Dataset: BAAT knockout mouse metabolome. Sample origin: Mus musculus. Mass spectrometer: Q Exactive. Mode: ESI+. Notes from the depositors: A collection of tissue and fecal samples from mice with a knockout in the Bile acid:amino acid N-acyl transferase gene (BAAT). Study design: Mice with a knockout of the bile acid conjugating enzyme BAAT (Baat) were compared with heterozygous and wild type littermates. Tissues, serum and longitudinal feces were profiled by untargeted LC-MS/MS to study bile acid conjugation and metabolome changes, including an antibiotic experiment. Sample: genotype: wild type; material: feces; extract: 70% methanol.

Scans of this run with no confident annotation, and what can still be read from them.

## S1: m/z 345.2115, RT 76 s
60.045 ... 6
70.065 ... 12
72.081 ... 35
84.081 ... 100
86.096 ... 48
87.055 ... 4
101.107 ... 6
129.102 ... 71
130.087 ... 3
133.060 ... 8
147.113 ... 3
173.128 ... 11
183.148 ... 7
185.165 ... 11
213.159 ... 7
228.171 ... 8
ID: Likely formula C15H28N4O5 ([M+H]+, ion C15H29N4O5+).
Annotated peaks: m/z 228.171 C11H22N3O2+ | m/z 213.159 C11H21N2O2+ | m/z 185.165 C10H21N2O+ | m/z 183.148 C10H19N2O+ | m/z 173.128 C8H17N2O2+ | m/z 133.060 C4H9N2O3+ | m/z 129.102 C6H13N2O+ | m/z 101.107 C5H13N2+ | m/z 87.055 C3H7N2O+ | m/z 86.096 C5H12N+ | m/z 84.081 C5H10N+ | m/z 72.081 C4H10N+ | m/z 70.065 C4H8N+ | m/z 60.045 C2H6NO+

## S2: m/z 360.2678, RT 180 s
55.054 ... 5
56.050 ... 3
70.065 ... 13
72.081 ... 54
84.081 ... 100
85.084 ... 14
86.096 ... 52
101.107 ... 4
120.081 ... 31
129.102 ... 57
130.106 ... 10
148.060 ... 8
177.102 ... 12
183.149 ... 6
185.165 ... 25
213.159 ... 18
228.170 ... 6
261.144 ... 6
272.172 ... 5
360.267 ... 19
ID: By mass alone: 148.060 C5H10NO4+, 129.102 C6H13N2O+, 120.081 C8H10N+, 86.096 C5H12N+, 84.081 C5H10N+, 72.081 C4H10N+, 70.065 C4H8N+.

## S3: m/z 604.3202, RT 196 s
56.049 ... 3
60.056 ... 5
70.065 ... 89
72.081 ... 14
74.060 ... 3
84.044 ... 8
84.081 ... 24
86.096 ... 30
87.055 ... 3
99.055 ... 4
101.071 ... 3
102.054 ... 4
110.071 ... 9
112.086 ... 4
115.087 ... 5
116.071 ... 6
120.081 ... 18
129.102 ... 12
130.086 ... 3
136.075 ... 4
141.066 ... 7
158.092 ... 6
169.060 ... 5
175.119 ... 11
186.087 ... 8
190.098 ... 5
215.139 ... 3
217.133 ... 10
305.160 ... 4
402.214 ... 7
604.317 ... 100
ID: By mass alone: 169.060 C7H9N2O3+, 158.092 C6H12N3O2+, 141.066 C6H9N2O2+, 129.102 C6H13N2O+, 120.081 C8H10N+, 116.071 C5H10NO2+, 115.087 C5H11N2O+, 110.071 C5H8N3+, 86.096 C5H12N+, 84.081 C5H10N+, 84.044 C4H6NO+, 72.081 C4H10N+, 70.065 C4H8N+.

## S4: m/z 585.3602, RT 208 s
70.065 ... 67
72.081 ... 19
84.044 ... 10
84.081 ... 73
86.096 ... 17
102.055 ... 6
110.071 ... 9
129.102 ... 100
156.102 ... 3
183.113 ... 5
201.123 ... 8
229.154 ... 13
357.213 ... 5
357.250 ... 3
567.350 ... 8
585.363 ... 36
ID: Tentative composition C27H49N6O8+. This spectrum alone may not be enough to confirm it.
Annotated peaks: m/z 585.363 precursor | m/z 567.350 C27H47N6O7+ | m/z 357.213 C16H29N4O5+ | m/z 229.154 C11H21N2O3+ | m/z 201.123 C9H17N2O3+ | m/z 183.113 C9H15N2O2+ | m/z 129.102 C6H13N2O+ | m/z 110.071 C5H8N3+ | m/z 102.055 C4H8NO2+ | m/z 86.096 C5H12N+ | m/z 84.081 C5H10N+ | m/z 84.044 C4H6NO+ | m/z 72.081 C4H10N+ | m/z 70.065 C4H8N+

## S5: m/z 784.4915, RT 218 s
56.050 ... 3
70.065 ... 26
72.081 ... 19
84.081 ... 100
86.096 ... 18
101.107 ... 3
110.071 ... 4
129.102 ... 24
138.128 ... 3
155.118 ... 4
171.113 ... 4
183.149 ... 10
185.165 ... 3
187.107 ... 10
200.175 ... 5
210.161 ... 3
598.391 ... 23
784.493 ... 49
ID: By mass alone: 129.102 C6H13N2O+, 86.096 C5H12N+, 84.081 C5H10N+, 72.081 C4H10N+, 70.065 C4H8N+.

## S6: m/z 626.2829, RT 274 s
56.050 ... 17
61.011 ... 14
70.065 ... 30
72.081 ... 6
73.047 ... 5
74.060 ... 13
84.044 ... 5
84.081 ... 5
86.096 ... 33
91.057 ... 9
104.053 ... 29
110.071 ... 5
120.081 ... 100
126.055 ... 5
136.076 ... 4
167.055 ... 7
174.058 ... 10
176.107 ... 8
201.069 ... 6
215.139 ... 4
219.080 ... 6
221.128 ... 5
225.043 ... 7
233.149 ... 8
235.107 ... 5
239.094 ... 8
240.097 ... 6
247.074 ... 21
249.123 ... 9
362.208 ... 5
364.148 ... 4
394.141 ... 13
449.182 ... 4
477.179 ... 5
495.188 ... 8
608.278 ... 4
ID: By mass alone: 120.081 C8H10N+, 110.071 C5H8N3+, 86.096 C5H12N+, 84.081 C5H10N+, 74.060 C3H8NO+, 72.081 C4H10N+, 70.065 C4H8N+, 56.050 C3H6N+.

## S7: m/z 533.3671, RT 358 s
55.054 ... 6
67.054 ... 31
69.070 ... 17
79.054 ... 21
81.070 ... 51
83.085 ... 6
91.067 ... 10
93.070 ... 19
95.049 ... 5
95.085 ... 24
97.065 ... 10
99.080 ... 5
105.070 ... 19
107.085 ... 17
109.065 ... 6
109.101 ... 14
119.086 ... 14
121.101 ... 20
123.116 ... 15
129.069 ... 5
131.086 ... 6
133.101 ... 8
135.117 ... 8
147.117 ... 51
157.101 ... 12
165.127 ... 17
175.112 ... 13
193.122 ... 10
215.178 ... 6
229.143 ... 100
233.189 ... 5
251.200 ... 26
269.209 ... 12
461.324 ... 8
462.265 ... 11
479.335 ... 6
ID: Candidate ion formulas, none certain: C28H53O9+ (93% of fragment height). The first would be C28H52O9 as [M+H]+. Assuming C28H53O9+: fragment formulas: 479.335 C28H47O6+, 251.200 C16H27O2+, 233.189 C16H25O+, 229.143 C12H21O4+, 215.178 C16H23+, 193.122 C12H17O2+, 175.112 C12H15O+, 165.127 C11H17O+, 157.101 C12H13+, 147.117 C11H15+, 135.117 C10H15+, 133.101 C10H13+, 131.086 C10H11+, 129.069 C10H9+, 123.116 C9H15+, 121.101 C9H13+, 119.086 C9H11+, 109.101 C8H13+, 109.065 C7H9O+, 107.085 C8H11+, 105.070 C8H9+, 99.080 C6H11O+, 97.065 C6H9O+, 95.085 C7H11+, 95.049 C6H7O+, 93.070 C7H9+, 83.085 C6H11+, 81.070 C6H9+, 79.054 C6H7+, 69.070 C5H9+, 67.054 C5H7+, 55.054 C4H7+.

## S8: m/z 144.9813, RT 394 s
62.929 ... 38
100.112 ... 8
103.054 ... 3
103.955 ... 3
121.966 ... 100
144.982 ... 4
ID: Likely inorganic or metal-containing ion.

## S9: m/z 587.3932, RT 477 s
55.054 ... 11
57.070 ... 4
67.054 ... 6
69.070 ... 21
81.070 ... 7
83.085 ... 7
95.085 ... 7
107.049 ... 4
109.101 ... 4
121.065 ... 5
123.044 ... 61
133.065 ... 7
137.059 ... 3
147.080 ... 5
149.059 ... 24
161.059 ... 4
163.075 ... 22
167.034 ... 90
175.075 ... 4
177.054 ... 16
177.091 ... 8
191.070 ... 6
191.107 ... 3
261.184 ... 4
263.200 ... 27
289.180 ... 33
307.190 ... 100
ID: [M+H]+ of C35H54O7; a weak lead is Integracin B, CCCC(O)CCCCCCCc1cc(O)cc(O)c1C(=O)OC(CCC)CCCCCCCc1cc(O)cc(O)c1 or something close to it.
Structure candidates for C35H54O7 [M+H]+, most likely first: Integracin B, CCCC(O)CCCCCCCc1cc(O)cc(O)c1C(=O)OC(CCC)CCCCCCCc1cc(O)cc(O)c1 (0.60) | something else (0.40)
Annotated peaks: m/z 307.190 C18H27O4+ | m/z 289.180 C18H25O3+ | m/z 263.200 C17H27O2+ | m/z 261.184 C17H25O2+ | m/z 191.070 C11H11O3+ | m/z 177.091 C11H13O2+ | m/z 177.054 C10H9O3+ | m/z 167.034 C8H7O4+ | m/z 163.075 C10H11O2+ | m/z 161.059 C10H9O2+ | m/z 149.059 C9H9O2+ | m/z 147.080 C10H11O+ | m/z 133.065 C9H9O+ | m/z 123.044 C7H7O2+ | m/z 121.065 C8H9O+ | m/z 107.049 C7H7O+ | m/z 95.085 C7H11+ | m/z 83.085 C6H11+ | m/z 81.070 C6H9+ | m/z 69.070 C5H9+ | m/z 67.054 C5H7+ | m/z 57.070 C4H9+ | m/z 55.054 C4H7+
